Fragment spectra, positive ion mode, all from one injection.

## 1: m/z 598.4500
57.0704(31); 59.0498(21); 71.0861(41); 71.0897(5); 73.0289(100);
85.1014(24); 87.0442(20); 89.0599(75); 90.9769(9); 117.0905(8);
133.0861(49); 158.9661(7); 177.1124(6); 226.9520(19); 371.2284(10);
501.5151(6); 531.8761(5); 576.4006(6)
Low-mass fragments fit 133.0861 C6H13O3+, 89.0599 C4H9O2+, 87.0442 C4H7O2+, 85.1014 C6H13+, 73.0289 C3H5O2+, 71.0861 C5H11+, 59.0498 C3H7O+, 57.0704 C4H9+. Commonly read as 133.0861 (polyethylene glycol unit), 89.0599 (polyethylene glycol unit), though other structures fit. Ranked ion formulas (unconfirmed): C30H64NO10+ (score 0.09, explains 74%). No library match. Elutes at 7.4 min.

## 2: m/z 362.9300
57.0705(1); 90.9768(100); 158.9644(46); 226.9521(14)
Reads as salt cluster ion (C2H9O10SNa6+). Elutes at 7.5 min.

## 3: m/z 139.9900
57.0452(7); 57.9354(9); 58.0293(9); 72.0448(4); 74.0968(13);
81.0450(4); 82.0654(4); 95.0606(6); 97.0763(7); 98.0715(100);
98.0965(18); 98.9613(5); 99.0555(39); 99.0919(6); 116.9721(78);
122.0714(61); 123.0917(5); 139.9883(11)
No formula scored well. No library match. Elutes at 7.5 min.

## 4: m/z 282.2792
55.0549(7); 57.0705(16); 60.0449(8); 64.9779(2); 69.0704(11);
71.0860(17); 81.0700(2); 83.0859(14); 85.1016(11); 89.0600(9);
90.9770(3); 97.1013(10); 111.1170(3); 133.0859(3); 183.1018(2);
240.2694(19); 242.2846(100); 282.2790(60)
Ion formula probably C18H36NO+. May be an in-source fragment. Elutes at 7.5 min.
Peak formulas, by exact mass: 55.0549: C4H7+; 57.0705: C4H9+; 60.0449: C2H6NO+; 69.0704: C5H9+; 71.0860: C5H11+; 83.0859: C6H11+; 85.1016: C6H13+; 97.1013: C7H13+; 240.2694: C16H34N+ loss of C2H2O; 282.2790: C18H36NO+ precursor

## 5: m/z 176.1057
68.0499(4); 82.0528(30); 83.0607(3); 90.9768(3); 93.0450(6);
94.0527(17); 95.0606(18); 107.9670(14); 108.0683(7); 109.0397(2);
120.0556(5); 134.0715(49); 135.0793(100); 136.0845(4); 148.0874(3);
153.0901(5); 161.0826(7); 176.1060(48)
Low-mass fragments fit 120.0556 C6H6N3+. No formula scored well. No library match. Elutes at 7.5 min.

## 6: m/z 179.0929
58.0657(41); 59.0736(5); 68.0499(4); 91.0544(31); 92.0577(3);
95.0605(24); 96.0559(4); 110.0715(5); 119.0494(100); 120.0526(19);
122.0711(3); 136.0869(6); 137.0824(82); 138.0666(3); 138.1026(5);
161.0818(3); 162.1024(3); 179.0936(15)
Ion formula C8H11N4O+; adduct and structure open. Elutes at 7.5 min.
Peak formulas, by exact mass: 58.0657: C3H8N+; 95.0605: C5H7N2+ loss of C3H4N2O; 96.0559: C4H6N3+ loss of C4H5NO; 110.0715: C5H8N3+ loss of C3H3NO; 136.0869: C7H10N3+ loss of HNCO; 137.0824: C6H9N4+ loss of C2H2O; 179.0936: C8H11N4O+ precursor

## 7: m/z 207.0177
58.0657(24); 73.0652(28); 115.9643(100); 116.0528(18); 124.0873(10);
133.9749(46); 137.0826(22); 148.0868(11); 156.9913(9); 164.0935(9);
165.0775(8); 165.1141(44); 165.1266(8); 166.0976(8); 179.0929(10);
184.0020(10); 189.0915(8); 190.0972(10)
Likely inorganic or metal-containing ion. A better scan would help confirm this. Elutes at 7.5 min.

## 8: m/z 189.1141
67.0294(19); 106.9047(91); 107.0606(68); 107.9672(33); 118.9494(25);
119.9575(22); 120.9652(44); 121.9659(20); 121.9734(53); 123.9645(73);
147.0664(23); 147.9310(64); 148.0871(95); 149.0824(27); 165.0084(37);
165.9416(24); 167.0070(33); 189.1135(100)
Ion formula probably C10H13N4+. This spectrum alone may not be enough to confirm it. Some main peaks are unassigned, so the spectrum may be mixed. Elutes at 7.5 min.

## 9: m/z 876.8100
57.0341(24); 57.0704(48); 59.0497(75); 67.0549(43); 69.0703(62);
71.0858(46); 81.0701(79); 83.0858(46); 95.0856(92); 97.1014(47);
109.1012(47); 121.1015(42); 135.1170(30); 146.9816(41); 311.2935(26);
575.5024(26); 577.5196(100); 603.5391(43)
Low-mass fragments fit 135.1170 C10H15+, 121.1015 C9H13+, 109.1012 C8H13+, 97.1014 C7H13+, 95.0856 C7H11+, 83.0858 C6H11+, 81.0701 C6H9+, 71.0858 C5H11+, 69.0703 C5H9+, 67.0549 C5H7+, 59.0497 C3H7O+, 57.0704 C4H9+, 57.0341 C3H5O+. No formula scored well. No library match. Elutes at 7.6 min.

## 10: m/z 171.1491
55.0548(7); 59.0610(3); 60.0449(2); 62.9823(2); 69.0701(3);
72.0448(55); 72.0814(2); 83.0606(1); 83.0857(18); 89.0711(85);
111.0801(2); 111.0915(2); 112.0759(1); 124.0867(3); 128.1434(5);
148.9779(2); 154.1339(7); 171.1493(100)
Ion C9H19N2O+, likely [M+H]+ of C9H18N2O; structure open. Elutes at 7.6 min.
Peak formulas, by exact mass: 55.0548: C4H7+; 72.0448: C3H6NO+ loss of C6H13N; 83.0857: C6H11+ loss of C3H8N2O; 89.0711: C3H9N2O+ loss of C6H10; 128.1434: C8H18N+ loss of HNCO; 171.1493: C9H19N2O+ precursor
Ranked candidates for C9H18N2O [M+H]+: 3-Cyclohexyl-1,1-dimethylurea, CN(C)C(=O)NC1CCCCC1, p=28%; not listed, p=72%

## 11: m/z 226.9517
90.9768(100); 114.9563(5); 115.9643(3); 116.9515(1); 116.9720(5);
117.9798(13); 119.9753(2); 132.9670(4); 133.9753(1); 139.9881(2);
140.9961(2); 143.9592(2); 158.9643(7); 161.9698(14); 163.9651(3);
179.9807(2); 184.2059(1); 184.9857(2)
Likely inorganic or metal-containing ion. Elutes at 7.6 min.

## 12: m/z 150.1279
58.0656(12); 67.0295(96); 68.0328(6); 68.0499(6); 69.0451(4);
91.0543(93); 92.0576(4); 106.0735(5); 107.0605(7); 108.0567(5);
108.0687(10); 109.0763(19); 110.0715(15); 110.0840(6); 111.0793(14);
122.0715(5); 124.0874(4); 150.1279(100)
Ion formula C10H16N+; adduct and structure open. Elutes at 7.6 min.

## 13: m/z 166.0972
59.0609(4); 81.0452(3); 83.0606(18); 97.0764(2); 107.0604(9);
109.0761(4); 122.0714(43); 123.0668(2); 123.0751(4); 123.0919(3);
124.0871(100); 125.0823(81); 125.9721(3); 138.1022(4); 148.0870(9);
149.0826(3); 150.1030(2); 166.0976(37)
Ion C8H12N3O+, likely [M+H]+ of C8H11N3O; structure open. Elutes at 7.6 min.
Peak formulas, by exact mass: 83.0606: C4H7N2+ loss of C4H5NO; 107.0604: C6H7N2+ loss of C2H5NO; 122.0714: C6H8N3+ loss of C2H4O; 124.0871: C6H10N3+ loss of C2H2O; 148.0870: C8H10N3+ loss of H2O; 166.0976: C8H12N3O+ precursor
Ranked candidates for C8H11N3O [M+H]+: N-[(2-methylpyrimidin-4-yl)methyl]acetamide, CC(=O)NCc1ccnc(C)n1, p=5%; CC(=O)Cc1cnc(C)nc1N (in silico), p=5%; Cc1ncc(CCC=O)c(N)n1 (in silico), p=3%; not listed, p=87%

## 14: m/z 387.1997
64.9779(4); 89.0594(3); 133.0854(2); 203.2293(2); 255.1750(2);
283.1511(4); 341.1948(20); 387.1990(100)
Ion formula probably C17H32NaO8+. Another ion of the same compound would help confirm this. Elutes at 7.6 min.
Peak formulas, by exact mass: 89.0594: C4H9O2+; 133.0854: C6H13O3+; 283.1511: C13H24NaO5+; 341.1948: C16H30NaO6+ loss of CH2O2; 387.1990: C17H32NaO8+ precursor

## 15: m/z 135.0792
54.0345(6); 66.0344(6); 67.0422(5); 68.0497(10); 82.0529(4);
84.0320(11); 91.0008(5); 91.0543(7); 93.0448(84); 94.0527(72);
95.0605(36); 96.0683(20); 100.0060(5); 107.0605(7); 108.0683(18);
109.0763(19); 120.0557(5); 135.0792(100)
Precursor loses HCN to 108.0683. Low-mass fragments fit 120.0557 C6H6N3+, 107.0605 C6H7N2+, 95.0605 C5H7N2+, 93.0448 C5H5N2+, 91.0543 C7H7+, 68.0497 C4H6N+, 66.0344 C4H4N+. No formula scored well. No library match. Elutes at 7.6 min.

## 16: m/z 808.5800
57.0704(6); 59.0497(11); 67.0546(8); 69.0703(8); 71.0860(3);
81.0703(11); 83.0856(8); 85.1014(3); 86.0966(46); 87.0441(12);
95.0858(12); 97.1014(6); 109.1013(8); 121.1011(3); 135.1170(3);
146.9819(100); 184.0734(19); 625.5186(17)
Ion formula probably C44H84NNaO8P+. Class: Glycerophospholipids. Elutes at 7.6 min.
Peak formulas, by exact mass: 57.0704: C4H9+; 59.0497: C3H7O+; 67.0546: C5H7+; 69.0703: C5H9+; 81.0703: C6H9+; 83.0856: C6H11+; 86.0966: C5H12N+; 87.0441: C4H7O2+; 95.0858: C7H11+; 97.1014: C7H13+; 109.1013: C8H13+; 146.9819: C2H5NaO4P+

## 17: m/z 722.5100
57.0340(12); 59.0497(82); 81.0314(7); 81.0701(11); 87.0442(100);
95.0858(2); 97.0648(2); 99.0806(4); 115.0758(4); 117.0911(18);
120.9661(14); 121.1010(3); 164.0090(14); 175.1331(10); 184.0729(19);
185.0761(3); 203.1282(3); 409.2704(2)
A weak lead: PE O-34:3, C39H74NO7P, [M+Na]+. A better scan would help confirm this. Elutes at 7.7 min.
Peak formulas, by exact mass: 57.0340: C3H5O+; 59.0497: C3H7O+; 81.0314: C3H6NaO+; 81.0701: C6H9+; 87.0442: C4H7O2+; 117.0911: C6H13O2+; 164.0090: C2H8NNaO4P+; 175.1331: C9H19O3+

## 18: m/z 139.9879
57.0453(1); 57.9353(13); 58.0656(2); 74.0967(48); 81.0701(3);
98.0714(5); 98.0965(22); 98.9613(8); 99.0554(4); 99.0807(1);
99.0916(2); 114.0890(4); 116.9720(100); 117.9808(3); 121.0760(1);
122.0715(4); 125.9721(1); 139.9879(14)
Reads as nickel adduct ion (NiC4H6N2+). Elutes at 7.7 min.

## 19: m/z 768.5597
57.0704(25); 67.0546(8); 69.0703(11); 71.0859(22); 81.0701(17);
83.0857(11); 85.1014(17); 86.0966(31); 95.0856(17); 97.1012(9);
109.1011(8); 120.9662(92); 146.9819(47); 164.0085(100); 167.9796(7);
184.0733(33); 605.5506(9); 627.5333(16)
Low-mass fragments fit 109.1011 C8H13+, 97.1012 C7H13+, 95.0856 C7H11+, 86.0966 C5H12N+, 85.1014 C6H13+, 83.0857 C6H11+, 81.0701 C6H9+, 71.0859 C5H11+, 69.0703 C5H9+, 67.0546 C5H7+, 57.0704 C4H9+. No formula scored well. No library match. Elutes at 7.7 min.

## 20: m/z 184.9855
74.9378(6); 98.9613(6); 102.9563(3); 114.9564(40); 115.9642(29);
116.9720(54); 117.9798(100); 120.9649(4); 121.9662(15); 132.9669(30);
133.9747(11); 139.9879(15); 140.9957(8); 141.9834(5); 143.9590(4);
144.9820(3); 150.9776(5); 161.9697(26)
Likely inorganic or metal-containing ion. Elutes at 7.7 min.

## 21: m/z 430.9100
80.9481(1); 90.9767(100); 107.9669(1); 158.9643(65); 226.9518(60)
Likely inorganic or metal-containing ion. Elutes at 7.7 min.

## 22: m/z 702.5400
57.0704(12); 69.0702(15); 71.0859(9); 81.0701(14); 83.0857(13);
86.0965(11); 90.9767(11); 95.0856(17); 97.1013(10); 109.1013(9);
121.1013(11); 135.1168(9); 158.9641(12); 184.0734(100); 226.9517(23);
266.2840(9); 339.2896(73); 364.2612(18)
Ion formula probably C39H77NO7P+. Elutes at 7.7 min.
Peak formulas, by exact mass: 57.0704: C4H9+; 69.0702: C5H9+; 71.0859: C5H11+; 81.0701: C6H9+; 83.0857: C6H11+; 86.0965: C5H12N+; 95.0856: C7H11+; 97.1013: C7H13+; 109.1013: C8H13+; 121.1013: C9H13+; 135.1168: C10H15+; 184.0734: C5H15NO4P+; 266.2840: C18H36N+; 339.2896: C21H39O3+; 364.2612: C18H39NO4P+

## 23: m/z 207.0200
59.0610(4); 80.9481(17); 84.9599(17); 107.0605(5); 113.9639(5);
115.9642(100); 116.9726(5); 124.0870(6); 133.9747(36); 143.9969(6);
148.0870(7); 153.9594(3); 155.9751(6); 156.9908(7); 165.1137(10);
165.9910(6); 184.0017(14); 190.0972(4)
Likely inorganic or metal-containing ion. A better scan would help confirm this. Elutes at 7.7 min.

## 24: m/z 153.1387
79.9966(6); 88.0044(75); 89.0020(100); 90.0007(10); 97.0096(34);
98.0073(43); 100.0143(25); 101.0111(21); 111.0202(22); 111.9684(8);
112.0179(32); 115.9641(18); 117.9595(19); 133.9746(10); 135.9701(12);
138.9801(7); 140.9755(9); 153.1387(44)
Ion formula C9H17N2+; adduct and structure open. A better scan would help confirm this. Some main peaks are unassigned, so the spectrum may be mixed. Elutes at 7.7 min.

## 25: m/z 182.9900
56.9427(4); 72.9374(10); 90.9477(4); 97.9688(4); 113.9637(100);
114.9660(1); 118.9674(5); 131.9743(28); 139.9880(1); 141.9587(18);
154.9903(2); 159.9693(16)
Likely inorganic or metal-containing ion. Elutes at 7.7 min.

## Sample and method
Organism: Homo sapiens
Instrument: Q Exactive
Study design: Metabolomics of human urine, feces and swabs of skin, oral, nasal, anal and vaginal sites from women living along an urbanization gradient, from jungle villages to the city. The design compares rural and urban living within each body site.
Sample: material: arm skin; extract: ethanol-water (9:1); method: C18 positive ESI, Q Exactive; clinical group: healthy
Project: Amerindians UrbanizationGradient
